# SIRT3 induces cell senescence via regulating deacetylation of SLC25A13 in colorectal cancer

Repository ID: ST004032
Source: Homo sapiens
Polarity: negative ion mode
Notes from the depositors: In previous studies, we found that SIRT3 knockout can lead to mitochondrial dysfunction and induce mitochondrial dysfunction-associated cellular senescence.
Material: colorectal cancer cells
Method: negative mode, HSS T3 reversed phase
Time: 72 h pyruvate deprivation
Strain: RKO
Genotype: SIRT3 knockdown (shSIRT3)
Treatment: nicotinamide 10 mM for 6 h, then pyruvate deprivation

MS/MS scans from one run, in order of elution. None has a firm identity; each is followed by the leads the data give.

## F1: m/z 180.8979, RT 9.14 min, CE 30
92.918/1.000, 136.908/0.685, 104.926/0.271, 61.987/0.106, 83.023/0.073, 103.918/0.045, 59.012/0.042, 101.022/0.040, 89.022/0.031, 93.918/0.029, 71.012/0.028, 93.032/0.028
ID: Likely inorganic or metal-containing ion.

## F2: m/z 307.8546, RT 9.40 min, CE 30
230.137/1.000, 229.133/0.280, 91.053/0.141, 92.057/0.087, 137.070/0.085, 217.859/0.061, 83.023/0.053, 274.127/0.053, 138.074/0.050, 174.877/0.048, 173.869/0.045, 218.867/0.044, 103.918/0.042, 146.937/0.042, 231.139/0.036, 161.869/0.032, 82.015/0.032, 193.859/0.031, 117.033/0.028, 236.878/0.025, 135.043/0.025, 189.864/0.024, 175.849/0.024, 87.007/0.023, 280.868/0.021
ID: Likely inorganic or metal-containing ion. A better scan would help confirm this. The spectrum may be mixed.

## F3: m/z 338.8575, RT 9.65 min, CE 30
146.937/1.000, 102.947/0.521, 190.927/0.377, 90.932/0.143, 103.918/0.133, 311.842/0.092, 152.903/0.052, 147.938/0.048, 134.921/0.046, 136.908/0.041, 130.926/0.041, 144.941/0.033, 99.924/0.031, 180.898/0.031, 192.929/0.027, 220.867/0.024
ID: Likely inorganic or metal-containing ion.

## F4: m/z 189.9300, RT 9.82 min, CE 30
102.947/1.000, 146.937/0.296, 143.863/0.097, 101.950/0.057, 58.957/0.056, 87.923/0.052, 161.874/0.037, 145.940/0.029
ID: Likely inorganic or metal-containing ion. The spectrum may be mixed.

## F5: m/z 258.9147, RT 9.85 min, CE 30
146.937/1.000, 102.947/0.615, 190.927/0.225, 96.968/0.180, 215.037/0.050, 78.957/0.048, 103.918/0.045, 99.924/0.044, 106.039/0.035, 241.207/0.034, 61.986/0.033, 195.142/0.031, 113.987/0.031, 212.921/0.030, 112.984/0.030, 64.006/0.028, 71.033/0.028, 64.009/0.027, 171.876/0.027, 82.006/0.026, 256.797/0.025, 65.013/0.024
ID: Likely inorganic or metal-containing ion.

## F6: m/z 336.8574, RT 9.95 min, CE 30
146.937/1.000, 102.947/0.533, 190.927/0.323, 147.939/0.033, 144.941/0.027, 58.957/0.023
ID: Likely inorganic or metal-containing ion.

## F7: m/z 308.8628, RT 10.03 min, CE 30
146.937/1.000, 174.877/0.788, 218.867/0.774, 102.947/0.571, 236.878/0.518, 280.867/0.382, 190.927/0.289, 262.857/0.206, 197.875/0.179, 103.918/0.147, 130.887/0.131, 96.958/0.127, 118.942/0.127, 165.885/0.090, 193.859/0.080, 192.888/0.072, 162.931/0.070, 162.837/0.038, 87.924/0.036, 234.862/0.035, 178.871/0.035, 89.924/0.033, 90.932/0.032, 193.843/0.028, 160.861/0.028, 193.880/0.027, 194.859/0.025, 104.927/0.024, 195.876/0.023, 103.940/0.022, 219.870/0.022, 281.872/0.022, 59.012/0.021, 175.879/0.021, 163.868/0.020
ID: Likely inorganic or metal-containing ion.

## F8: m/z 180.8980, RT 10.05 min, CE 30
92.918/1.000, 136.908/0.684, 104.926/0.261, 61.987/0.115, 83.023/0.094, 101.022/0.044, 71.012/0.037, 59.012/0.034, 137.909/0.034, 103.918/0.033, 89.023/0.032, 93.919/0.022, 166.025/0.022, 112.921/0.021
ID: Likely inorganic or metal-containing ion.

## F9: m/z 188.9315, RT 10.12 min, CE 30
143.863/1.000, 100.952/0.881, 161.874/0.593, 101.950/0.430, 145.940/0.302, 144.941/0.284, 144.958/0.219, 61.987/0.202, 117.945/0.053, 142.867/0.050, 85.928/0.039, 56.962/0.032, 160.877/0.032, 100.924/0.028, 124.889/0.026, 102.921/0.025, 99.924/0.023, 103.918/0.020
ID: Likely inorganic or metal-containing ion.

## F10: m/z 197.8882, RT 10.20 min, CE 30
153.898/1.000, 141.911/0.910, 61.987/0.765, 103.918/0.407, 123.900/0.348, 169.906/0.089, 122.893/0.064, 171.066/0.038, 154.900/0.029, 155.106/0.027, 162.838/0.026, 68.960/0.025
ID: Likely inorganic or metal-containing ion.

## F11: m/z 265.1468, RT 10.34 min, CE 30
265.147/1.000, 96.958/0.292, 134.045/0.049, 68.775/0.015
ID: [M-H]- of C12H26O4S; probably Dodecyl sulfate, CCCCCCCCCCCCOS(=O)(=O)O or a near isomer.

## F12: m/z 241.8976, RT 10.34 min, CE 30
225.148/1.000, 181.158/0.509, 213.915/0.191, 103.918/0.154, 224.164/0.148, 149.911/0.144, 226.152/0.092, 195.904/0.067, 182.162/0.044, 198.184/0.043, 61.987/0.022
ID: Likely inorganic or metal-containing ion. A better scan would help confirm this.

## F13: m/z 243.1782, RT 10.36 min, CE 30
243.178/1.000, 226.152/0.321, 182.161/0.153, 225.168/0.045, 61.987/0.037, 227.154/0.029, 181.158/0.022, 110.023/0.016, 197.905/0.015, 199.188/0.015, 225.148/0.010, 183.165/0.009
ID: The ion is C13H24NO3-. What was isolated is the M+1 isotope of that ion.

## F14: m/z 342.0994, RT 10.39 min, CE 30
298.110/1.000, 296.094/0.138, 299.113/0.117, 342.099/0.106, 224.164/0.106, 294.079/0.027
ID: Mass differences fit CO2 to 298.110, CH2O2 to 296.094. Candidate ion formulas, none certain: C15H20NO6S- (59% of fragment height).

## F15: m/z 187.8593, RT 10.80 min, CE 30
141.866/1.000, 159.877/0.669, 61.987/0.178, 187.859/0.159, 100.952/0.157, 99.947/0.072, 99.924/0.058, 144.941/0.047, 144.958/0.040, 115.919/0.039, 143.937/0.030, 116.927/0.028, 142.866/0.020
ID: Likely inorganic or metal-containing ion.

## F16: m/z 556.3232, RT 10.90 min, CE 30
271.227/1.000 = C16H31O3-, 496.303/0.702 = C23H47NO8P- loss of C2H4O2, 497.306/0.126, 272.230/0.115, 224.068/0.091 = C7H15NO5P-, 152.994/0.049, 78.957/0.045, 331.263/0.040, 301.215/0.032, 242.078/0.031, 168.041/0.024
ID: A weak lead: LPC 16:0;O, C24H50NO8P, [M+HCOO]-.
